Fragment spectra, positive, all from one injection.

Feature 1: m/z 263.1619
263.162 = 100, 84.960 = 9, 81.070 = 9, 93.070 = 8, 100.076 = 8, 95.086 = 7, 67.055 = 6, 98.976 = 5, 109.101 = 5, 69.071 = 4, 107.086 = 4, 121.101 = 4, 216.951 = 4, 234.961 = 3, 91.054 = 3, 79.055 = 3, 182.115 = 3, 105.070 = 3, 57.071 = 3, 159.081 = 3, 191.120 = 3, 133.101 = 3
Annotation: Best ion formula, uncertain: C14H24NaO3+. The spectrum may be mixed. tR 6.1 min. Energy setting: 40.
Assigned peaks: 57.071 C4H9+ | 67.055 C5H7+ (C9H17NaO3 lost) | 69.071 C5H9+ (C9H15NaO3 lost) | 79.055 C6H7+ (C8H17NaO3 lost) | 81.070 C6H9+ (C8H15NaO3 lost) | 91.054 C7H7+ (C7H17NaO3 lost) | 93.070 C7H9+ (C7H15NaO3 lost) | 95.086 C7H11+ (C7H13NaO3 lost) | 105.070 C8H9+ (C6H15NaO3 lost) | 107.086 C8H11+ (C6H13NaO3 lost) | 109.101 C8H13+ (C6H11NaO3 lost) | 121.101 C9H13+ (C5H11NaO3 lost) | 133.101 C10H13+ (C4H11NaO3 lost) | 263.162 C14H24NaO3+ precursor

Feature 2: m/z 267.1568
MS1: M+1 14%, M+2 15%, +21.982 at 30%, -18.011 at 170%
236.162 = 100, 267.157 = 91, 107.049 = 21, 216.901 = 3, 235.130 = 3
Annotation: Best ion formula, uncertain: C13H24NaO4+. This ion alone may not settle the call. tR 6.1 min. Energy setting: 40.

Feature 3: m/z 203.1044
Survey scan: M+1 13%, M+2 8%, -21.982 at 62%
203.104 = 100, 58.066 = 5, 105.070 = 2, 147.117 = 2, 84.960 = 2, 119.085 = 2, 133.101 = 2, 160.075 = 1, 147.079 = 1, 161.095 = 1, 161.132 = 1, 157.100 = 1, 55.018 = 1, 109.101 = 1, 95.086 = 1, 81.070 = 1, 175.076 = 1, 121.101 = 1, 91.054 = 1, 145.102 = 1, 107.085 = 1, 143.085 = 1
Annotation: Composition C11H16NaO2+; not identified further. This ion alone may not settle the call. tR 6.1 min. Energy setting: 40.
Assigned peaks: 55.018 C3H3O+ (C8H13NaO lost) | 81.070 C6H9+ (C5H7NaO2 lost) | 91.054 C7H7+ (C4H9NaO2 lost) | 95.086 C7H11+ (C4H5NaO2 lost) | 105.070 C8H9+ (C3H7NaO2 lost) | 107.085 C8H11+ (C3H5NaO2 lost) | 109.101 C8H13+ (C3H3NaO2 lost) | 119.085 C9H11+ (C2H5NaO2 lost) | 121.101 C9H13+ (C2H3NaO2 lost) | 133.101 C10H13+ (CH3NaO2 lost) | 143.085 C11H11+ (H5NaO2 lost) | 145.102 C11H13+ (H3NaO2 lost) | 147.079 C8H12NaO+ (C3H4O lost) | 161.095 C9H14NaO+ (C2H2O lost) | 203.104 C11H16NaO2+ precursor

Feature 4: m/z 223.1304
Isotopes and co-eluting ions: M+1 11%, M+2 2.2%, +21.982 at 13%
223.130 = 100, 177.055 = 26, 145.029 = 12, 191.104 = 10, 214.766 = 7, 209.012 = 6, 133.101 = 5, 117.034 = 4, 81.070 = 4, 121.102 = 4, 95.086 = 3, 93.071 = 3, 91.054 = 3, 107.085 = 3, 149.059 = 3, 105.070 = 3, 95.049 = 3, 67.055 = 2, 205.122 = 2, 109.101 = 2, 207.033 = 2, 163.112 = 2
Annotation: Best ion formula, uncertain: C11H20NaO3+. This ion alone may not settle the call. tR 6.2 min. Energy setting: 40.

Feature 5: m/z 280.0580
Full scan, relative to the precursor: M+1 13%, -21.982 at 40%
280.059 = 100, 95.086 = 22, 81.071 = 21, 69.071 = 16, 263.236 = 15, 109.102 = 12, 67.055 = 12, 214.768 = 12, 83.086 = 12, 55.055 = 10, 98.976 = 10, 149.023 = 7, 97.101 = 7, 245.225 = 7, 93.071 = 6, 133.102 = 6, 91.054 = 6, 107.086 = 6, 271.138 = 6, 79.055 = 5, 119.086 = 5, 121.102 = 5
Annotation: Small ions: 97.101 C7H13+, 95.086 C7H11+, 93.071 C7H9+, 91.054 C7H7+, 83.086 C6H11+, 81.071 C6H9+, 79.055 C6H7+, 69.071 C5H9+, 67.055 C5H7+, 55.055 C4H7+. No confident formula. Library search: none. tR 6.2 min. Energy setting: 40.

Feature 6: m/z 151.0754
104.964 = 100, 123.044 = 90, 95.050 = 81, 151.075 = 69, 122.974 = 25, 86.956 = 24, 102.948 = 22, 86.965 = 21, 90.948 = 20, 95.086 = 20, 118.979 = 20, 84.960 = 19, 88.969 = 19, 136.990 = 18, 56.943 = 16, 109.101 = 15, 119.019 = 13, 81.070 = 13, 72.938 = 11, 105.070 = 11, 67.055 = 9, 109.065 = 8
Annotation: Ion C9H11O2+, likely [M+H]+ of C9H10O2; structure open. Much of the strong signal is not assigned to this ion. The spectrum may be mixed. tR 6.2 min. Energy setting: 40.

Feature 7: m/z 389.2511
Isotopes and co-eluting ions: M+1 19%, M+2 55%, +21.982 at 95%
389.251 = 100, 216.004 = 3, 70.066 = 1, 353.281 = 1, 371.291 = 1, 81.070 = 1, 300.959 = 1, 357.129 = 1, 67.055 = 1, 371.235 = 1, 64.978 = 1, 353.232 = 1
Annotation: Neutral losses: 2 H2O to 353.232. Small ions: 81.070 C6H9+, 70.066 C4H8N+, 67.055 C5H7+. No confident formula. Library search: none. tR 6.2 min. Energy setting: 40.

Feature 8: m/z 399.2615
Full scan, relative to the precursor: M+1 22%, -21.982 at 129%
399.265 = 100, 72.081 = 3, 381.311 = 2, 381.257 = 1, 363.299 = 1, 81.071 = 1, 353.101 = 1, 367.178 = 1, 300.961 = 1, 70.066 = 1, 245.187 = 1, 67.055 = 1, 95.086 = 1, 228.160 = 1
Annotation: Composition C22H36N2NaO3+; not identified further. This ion alone may not settle the call. tR 6.2 min. Energy setting: 40.

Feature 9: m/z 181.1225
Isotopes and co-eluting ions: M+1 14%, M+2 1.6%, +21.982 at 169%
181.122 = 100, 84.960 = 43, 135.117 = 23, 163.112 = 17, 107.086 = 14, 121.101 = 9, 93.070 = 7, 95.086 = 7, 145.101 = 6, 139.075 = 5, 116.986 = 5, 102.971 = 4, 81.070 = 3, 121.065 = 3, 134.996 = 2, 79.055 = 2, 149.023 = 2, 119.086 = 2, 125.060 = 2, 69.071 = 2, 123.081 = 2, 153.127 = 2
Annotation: Tentatively Dihydroactinidiolide, CC1(C)CCCC2(C)OC(=O)C=C12 (C11H16O2, [M+H]+). tR 6.1 min. Energy setting: 40.
Assigned peaks: 69.071 C5H9+ (C6H8O2 lost) | 79.055 C6H7+ (C5H10O2 lost) | 81.070 C6H9+ (C5H8O2 lost) | 93.070 C7H9+ (C4H8O2 lost) | 95.086 C7H11+ (C4H6O2 lost) | 107.086 C8H11+ (C3H6O2 lost) | 119.086 C9H11+ (C2H6O2 lost) | 121.065 C8H9O+ (C3H8O lost) | 121.101 C9H13+ (C2H4O2 lost) | 123.081 C8H11O+ (C3H6O lost) | 125.060 C7H9O2+ (C4H8 lost) | 135.117 C10H15+ (CH2O2 lost) | 139.075 C8H11O2+ (C3H6 lost) | 145.101 C11H13+ (2 H2O lost) | 163.112 C11H15O+ (H2O lost) | 181.122 C11H17O2+ precursor
Ranked candidates for C11H16O2 [M+H]+: Dihydroactinidiolide, CC1(C)CCCC2(C)OC(=O)C=C12, p=57% | 6,6,8-trimethyl-2-oxabicyclo[3.3.1]non-7-en-3-one, CC1=CC(C)(C)C2CC(=O)OC1C2, p=5% | CC1=C(C)C2(C)CC(=O)OC2(C)C1, p=3% | 2-(3,3-dimethyl-2-bicyclo[2.2.1]heptanylidene)acetic acid, CC1(C)C(=CC(=O)O)C2CCC1C2, p=3% | none of these, p=32%

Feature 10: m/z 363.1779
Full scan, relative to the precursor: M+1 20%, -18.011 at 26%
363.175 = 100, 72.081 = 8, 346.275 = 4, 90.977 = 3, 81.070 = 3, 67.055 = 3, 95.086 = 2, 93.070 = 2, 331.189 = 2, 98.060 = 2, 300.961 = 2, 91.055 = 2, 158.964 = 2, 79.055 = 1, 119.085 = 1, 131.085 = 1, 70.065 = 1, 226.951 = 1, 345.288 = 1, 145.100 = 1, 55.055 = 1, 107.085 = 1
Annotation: Small ions: 107.085 C8H11+, 98.060 C5H8NO+, 95.086 C7H11+, 93.070 C7H9+, 91.055 C7H7+, 81.070 C6H9+, 79.055 C6H7+, 72.081 C4H10N+, 70.065 C4H8N+, 67.055 C5H7+, 55.055 C4H7+. No confident formula. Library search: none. tR 6.1 min. Energy setting: 40.

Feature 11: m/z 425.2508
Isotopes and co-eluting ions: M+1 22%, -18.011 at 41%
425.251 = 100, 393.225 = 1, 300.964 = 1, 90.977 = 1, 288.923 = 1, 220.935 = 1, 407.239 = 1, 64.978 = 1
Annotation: Best ion formula, uncertain: C21H38NaO7+. This scan alone may not settle the call. tR 6.2 min. Energy setting: 40.

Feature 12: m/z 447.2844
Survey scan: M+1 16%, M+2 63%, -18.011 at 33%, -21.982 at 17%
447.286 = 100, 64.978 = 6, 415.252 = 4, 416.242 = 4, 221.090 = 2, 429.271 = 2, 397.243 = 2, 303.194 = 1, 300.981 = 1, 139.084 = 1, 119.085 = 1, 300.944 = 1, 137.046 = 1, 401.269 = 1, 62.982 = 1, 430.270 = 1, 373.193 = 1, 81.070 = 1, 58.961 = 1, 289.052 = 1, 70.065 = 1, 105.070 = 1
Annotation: Small ions: 119.085 C9H11+, 105.070 C8H9+, 81.070 C6H9+, 70.065 C4H8N+. No confident formula. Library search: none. tR 6.2 min. Energy setting: 40.

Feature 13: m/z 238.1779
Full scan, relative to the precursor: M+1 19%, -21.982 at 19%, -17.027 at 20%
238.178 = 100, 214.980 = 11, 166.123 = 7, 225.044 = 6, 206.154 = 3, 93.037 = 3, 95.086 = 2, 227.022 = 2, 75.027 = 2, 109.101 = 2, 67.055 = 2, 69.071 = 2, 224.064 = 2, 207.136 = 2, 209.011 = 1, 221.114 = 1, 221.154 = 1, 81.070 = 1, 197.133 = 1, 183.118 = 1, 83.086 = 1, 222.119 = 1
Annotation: Neutral losses: CH5N to 207.136. Small ions: 83.086 C6H11+, 69.071 C5H9+. No confident formula. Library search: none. tR 6.2 min. Energy setting: 40.

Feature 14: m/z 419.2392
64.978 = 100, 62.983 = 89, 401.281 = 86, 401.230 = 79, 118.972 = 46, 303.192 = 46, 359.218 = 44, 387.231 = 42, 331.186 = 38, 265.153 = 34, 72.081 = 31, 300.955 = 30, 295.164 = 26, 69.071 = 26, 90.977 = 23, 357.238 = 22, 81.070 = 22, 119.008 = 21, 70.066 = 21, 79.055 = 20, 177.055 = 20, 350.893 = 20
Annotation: Neutral losses: H2O to 401.230, C2H4O2 to 359.218. Small ions: 81.070 C6H9+, 79.055 C6H7+, 72.081 C4H10N+, 70.066 C4H8N+, 69.071 C5H9+. No confident formula. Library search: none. The spectrum may be mixed. tR 6.1 min. Energy setting: 40.

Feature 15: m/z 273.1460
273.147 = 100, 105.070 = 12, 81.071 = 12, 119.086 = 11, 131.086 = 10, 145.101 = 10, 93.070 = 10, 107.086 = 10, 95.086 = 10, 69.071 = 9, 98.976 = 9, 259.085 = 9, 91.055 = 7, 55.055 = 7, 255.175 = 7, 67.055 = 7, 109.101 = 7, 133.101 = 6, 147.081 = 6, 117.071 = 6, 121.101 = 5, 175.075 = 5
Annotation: Ion C15H22NaO3+, likely [M+Na]+ of C15H22O3; structure open. The spectrum may be mixed. tR 6.2 min. Energy setting: 40.
Assigned peaks: 55.055 C4H7+ | 67.055 C5H7+ | 69.071 C5H9+ | 81.071 C6H9+ (C9H13NaO3 lost) | 91.055 C7H7+ (C8H15NaO3 lost) | 93.070 C7H9+ (C8H13NaO3 lost) | 95.086 C7H11+ (C8H11NaO3 lost) | 105.070 C8H9+ (C7H13NaO3 lost) | 107.086 C8H11+ (C7H11NaO3 lost) | 109.101 C8H13+ (C7H9NaO3 lost) | 117.071 C9H9+ (C6H13NaO3 lost) | 119.086 C9H11+ (C6H11NaO3 lost) | 121.101 C9H13+ (C6H9NaO3 lost) | 131.086 C10H11+ (C5H11NaO3 lost) | 133.101 C10H13+ (C5H9NaO3 lost) | 145.101 C11H13+ (C4H9NaO3 lost) | 147.081 C10H11O+ (C5H11NaO2 lost) | 175.075 C11H11O2+ (C4H11NaO lost) | 273.147 C15H22NaO3+ precursor

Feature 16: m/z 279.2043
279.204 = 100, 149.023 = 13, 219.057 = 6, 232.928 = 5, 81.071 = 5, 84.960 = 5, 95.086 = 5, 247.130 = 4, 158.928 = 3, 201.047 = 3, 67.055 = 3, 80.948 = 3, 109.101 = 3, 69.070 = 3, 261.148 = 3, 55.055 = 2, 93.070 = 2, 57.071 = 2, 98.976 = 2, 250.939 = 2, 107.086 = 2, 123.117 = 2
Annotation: Small ions: 123.117 C9H15+, 109.101 C8H13+, 95.086 C7H11+, 81.071 C6H9+, 69.070 C5H9+, 67.055 C5H7+, 57.071 C4H9+, 55.055 C4H7+. No confident formula. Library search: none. The spectrum may be mixed. tR 6.2 min. Energy setting: 40.

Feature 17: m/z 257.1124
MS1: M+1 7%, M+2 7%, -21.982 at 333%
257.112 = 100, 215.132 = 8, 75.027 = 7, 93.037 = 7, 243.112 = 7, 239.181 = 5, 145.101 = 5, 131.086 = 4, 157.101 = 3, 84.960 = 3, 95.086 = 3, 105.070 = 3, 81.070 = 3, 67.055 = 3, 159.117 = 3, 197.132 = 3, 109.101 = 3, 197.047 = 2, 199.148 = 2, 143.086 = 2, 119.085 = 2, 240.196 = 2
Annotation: Small ions: 157.101 C12H13+, 145.101 C11H13+, 143.086 C11H11+, 131.086 C10H11+, 105.070 C8H9+, 95.086 C7H11+, 81.070 C6H9+, 67.055 C5H7+. No confident formula. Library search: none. tR 6.2 min. Energy setting: 40.

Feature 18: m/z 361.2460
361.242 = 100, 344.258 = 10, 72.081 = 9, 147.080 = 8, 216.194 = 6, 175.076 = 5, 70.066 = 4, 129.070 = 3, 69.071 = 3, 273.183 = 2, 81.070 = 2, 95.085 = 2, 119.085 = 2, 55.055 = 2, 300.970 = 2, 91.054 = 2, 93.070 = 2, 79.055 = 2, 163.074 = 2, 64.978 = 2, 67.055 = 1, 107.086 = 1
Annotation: Small ions: 129.070 C10H9+, 119.085 C9H11+, 107.086 C8H11+, 95.085 C7H11+, 93.070 C7H9+, 91.054 C7H7+, 81.070 C6H9+, 79.055 C6H7+, 72.081 C4H10N+, 70.066 C4H8N+, 69.071 C5H9+, 67.055 C5H7+, 55.055 C4H7+. No confident formula. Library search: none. The spectrum may be mixed. tR 6.2 min. Energy setting: 40.

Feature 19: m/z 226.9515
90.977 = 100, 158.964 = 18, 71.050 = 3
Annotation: Probably not a sample metabolite as such: salt cluster ion, C3H3O6Na4+. The spectrum may be mixed. tR 6.2 min. Energy setting: 40.

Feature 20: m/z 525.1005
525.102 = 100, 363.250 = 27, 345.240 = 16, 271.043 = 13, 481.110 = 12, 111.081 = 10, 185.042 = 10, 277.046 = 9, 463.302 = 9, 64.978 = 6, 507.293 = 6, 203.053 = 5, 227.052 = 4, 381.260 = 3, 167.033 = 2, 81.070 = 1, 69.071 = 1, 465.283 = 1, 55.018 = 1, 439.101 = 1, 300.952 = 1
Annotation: Ion C24H22NaO12+, likely [M+Na]+ of C24H22O12; structure open. The spectrum may be mixed. tR 6.2 min. Energy setting: 40.

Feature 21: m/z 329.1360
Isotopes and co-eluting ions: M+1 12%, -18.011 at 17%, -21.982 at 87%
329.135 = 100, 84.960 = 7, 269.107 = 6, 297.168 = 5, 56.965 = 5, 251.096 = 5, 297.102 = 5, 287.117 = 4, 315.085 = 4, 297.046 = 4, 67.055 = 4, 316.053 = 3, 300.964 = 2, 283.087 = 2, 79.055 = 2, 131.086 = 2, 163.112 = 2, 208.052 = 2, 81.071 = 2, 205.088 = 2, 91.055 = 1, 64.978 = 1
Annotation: Best ion formula, uncertain: C17H22NaO5+. This ion alone may not settle the call. tR 6.2 min. Energy setting: 40.

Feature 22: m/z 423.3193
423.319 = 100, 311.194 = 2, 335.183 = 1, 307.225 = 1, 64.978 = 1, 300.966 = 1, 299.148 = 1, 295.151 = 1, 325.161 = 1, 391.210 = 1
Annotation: Composition C22H44N2NaO4+; not identified further. This ion alone may not settle the call. The spectrum may be mixed. tR 6.2 min. Energy setting: 40.

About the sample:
Species: Triticum aestivum
Acquired on: Thermo Q Exactive HF-X Orbitrap
This injection: method: positive polarity, C18; material: grain; strain: Zhoumai 22; extract: 80% methanol; sample source: wheat grains; cultivar: ZM22
Dataset: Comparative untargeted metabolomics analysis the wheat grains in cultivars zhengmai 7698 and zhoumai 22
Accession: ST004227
